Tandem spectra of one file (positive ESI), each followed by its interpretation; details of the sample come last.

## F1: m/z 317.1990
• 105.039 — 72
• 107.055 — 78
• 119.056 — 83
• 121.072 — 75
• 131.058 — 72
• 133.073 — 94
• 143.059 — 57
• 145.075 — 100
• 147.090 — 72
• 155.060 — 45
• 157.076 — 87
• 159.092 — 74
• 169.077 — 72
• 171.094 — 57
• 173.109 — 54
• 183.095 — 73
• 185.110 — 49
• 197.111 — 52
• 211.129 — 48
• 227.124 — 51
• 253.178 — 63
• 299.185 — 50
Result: By mass alone: 159.092 C10H11N2+, 157.076 C10H9N2+. Possible markers: 159.092 (tryptophan immonium). tR 4.2 min.

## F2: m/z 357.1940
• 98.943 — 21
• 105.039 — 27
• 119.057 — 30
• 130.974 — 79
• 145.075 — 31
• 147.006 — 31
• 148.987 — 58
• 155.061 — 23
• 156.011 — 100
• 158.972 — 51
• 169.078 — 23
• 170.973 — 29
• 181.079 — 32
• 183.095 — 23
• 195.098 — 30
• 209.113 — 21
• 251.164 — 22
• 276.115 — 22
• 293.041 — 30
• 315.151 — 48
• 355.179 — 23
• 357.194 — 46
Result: Not annotated. tR 4.2 min.

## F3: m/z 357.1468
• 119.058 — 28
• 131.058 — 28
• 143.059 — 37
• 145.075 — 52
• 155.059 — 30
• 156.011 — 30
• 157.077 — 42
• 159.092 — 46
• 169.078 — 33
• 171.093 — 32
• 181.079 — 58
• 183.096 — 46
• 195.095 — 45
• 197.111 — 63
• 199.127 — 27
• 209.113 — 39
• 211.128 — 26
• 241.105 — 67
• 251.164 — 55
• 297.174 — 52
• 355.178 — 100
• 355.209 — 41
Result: By mass alone: 159.092 C10H11N2+, 157.077 C10H9N2+. Possible markers: 159.092 (tryptophan immonium). tR 4.3 min.

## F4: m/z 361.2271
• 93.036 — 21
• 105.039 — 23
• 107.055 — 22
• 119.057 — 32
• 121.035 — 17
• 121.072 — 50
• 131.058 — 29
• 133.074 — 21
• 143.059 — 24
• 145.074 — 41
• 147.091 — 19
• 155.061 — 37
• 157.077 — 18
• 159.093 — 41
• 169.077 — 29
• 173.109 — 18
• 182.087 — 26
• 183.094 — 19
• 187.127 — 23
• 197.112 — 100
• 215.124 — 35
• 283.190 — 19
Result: By mass alone: 155.061 C10H7N2+. tR 4.3 min.

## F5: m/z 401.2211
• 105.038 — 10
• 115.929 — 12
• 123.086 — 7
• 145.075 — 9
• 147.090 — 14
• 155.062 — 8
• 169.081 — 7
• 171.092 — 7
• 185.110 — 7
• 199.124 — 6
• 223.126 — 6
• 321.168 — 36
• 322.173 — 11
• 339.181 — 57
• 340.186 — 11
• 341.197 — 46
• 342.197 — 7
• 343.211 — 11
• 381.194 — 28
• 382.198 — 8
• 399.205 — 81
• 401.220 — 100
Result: By mass alone: 171.092 C11H11N2+. tR 4.3 min.

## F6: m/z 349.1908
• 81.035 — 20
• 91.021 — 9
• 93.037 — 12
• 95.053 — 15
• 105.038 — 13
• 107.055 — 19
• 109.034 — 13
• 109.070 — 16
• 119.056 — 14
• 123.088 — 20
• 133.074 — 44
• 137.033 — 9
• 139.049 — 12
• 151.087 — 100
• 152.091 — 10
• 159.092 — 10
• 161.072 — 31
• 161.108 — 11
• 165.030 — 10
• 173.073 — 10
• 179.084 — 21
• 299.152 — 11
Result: By mass alone: 161.108 C10H13N2+, 159.092 C10H11N2+, 151.087 C8H11N2O+. tR 4.4 min.

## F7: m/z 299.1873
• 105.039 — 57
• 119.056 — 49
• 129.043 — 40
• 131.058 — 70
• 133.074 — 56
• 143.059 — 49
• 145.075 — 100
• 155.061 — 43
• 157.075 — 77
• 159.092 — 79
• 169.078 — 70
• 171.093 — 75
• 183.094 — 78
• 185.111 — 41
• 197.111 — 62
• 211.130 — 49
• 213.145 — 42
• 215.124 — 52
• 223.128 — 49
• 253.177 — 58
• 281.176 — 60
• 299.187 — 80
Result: Mass differences fit H2O to 281.176. By mass alone: 159.092 C10H11N2+. Possible markers: 159.092 (tryptophan immonium). tR 4.5 min.

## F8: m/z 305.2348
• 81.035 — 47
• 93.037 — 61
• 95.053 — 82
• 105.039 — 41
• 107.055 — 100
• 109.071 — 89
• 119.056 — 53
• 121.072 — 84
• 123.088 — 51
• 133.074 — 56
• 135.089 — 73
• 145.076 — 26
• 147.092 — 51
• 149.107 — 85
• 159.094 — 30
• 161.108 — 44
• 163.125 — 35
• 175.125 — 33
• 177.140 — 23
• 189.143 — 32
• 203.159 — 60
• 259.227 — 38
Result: By mass alone: 149.107 C9H13N2+, 145.076 C9H9N2+. tR 4.5 min.

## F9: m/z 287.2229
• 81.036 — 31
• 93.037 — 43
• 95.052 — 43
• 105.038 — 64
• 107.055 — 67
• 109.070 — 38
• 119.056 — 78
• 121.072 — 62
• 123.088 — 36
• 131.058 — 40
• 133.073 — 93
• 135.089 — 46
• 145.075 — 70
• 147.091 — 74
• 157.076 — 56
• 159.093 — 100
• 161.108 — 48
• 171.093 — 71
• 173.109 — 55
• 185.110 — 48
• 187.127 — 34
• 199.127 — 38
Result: By mass alone: 157.076 C10H9N2+. tR 4.5 min.

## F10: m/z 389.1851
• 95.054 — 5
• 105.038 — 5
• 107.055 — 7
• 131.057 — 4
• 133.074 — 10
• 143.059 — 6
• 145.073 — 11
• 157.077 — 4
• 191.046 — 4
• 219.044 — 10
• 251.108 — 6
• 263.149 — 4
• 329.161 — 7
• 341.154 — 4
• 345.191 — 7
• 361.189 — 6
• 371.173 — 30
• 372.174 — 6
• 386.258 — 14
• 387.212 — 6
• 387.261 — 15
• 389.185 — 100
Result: Mass differences fit H2O to 371.173, CO to 361.189. tR 4.6 min.

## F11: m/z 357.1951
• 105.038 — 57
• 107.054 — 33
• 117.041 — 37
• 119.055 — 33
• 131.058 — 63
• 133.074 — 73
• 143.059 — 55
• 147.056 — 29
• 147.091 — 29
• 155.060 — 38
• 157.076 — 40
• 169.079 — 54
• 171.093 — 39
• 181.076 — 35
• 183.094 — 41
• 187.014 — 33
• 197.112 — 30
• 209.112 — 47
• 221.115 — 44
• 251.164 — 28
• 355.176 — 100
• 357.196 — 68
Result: By mass alone: 157.076 C10H9N2+. tR 4.6 min.

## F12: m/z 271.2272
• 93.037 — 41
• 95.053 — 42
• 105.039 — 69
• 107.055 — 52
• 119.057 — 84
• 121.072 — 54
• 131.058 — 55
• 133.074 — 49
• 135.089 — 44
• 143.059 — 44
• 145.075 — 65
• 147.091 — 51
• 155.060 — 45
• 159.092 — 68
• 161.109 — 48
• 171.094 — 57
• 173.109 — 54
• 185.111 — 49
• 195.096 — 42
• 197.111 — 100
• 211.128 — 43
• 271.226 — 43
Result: No confident match or formula. tR 4.6 min.

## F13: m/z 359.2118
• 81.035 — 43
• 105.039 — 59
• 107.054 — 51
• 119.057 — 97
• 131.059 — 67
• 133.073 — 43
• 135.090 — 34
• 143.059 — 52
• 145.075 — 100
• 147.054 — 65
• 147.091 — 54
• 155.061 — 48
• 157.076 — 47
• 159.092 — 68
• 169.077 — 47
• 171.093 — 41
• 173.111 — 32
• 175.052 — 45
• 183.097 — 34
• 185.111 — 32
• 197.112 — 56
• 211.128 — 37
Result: By mass alone: 157.076 C10H9N2+, 155.061 C10H7N2+. tR 4.6 min.

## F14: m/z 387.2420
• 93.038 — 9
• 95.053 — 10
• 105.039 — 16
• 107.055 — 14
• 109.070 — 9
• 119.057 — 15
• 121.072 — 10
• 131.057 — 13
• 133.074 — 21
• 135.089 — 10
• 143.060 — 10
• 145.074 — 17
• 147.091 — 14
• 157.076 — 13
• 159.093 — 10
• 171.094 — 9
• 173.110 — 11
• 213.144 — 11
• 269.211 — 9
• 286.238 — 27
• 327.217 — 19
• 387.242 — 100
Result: By mass alone: 157.076 C10H9N2+, 143.060 C9H7N2+. tR 4.7 min.

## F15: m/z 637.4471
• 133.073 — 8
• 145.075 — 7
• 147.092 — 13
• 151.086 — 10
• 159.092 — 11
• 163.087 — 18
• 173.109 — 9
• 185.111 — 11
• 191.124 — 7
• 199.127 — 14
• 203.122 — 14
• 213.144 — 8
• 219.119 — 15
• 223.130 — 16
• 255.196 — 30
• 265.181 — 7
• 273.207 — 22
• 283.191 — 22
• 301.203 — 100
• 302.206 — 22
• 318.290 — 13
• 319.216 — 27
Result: Best ion formula, uncertain: C40H61O6+. tR 4.7 min.

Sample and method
Sample origin: Sarcophyton glaucum
Acquired on: maXis
Latitude and longitude as deposited: 7.27 N, 134.53 E
Extract: dichloromethane-methanol (1:1)
Method: C18 reverse phase, ESI positive, maXis
Material: soft coral crude extract
Setting: Short Drop-Off
Strain: S. glaucum clade F
Study: Sarcophyton coral samples from Palau
